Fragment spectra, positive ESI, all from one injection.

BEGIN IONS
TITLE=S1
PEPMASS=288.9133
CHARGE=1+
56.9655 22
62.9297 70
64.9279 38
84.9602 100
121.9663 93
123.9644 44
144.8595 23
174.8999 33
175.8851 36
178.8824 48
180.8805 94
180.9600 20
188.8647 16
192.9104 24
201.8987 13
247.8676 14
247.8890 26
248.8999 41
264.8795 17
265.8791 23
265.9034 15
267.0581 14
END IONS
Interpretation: Reads as inorganic or metal-containing ion. Estimated probability 0.65. Elutes at 1.9 min.

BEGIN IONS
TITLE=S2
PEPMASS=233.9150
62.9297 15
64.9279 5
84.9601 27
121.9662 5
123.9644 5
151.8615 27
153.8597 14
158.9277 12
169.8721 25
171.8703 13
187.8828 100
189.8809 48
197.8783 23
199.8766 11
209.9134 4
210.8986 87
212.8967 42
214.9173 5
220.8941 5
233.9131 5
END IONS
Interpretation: Reads as inorganic or metal-containing ion. Estimated probability 0.80. Elutes at 1.9 min.

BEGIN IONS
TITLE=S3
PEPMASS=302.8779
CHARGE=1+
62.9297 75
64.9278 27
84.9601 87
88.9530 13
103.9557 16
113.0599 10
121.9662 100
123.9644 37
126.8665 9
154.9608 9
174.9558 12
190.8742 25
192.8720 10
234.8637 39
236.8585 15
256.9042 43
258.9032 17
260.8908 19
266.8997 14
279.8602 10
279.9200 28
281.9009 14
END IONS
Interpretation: Reads as inorganic or metal-containing ion. Estimated probability 0.65. Elutes at 1.9 min.

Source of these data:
Mass spectrometer: Q Exactive Plus
Preparation in this study: Tissue homogenized in water, extracted with 50% methanol then 3:1 dichloromethane-methanol; C8 reverse-phase LC, Q Exactive Plus, positive mode data-dependent MS2.
This injection: run type: standard; method: C8 reverse phase, positive mode ddMS2, Q Exactive Plus
Title: acute stage Chagas disease carnitine treatment, large intestine (positive mode)
